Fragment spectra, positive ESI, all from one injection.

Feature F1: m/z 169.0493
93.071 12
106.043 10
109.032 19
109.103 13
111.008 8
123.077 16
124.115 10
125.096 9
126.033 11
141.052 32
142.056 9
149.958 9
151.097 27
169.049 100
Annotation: Ion formula probably C8H9O4+. Retention time: 1.1 min.

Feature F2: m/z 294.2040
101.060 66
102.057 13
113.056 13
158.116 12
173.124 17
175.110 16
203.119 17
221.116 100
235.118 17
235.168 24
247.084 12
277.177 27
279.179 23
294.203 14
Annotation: Precursor loses NH3 to 277.177. Fragments with one fitting formula: 101.060 C5H9O2+. Formula candidates: C17H28NO3+ 0.43. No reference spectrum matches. Retention time: 1.2 min.

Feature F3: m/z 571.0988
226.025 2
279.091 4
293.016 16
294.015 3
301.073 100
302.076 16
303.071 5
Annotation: Formula candidates: C27H24O12P+ 0.09. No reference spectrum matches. Retention time: 2.5 min.

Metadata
Instrument: maXis
Preparation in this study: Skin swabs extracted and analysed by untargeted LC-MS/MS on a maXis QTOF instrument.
Sample metadata: run type: pooled QC
Project: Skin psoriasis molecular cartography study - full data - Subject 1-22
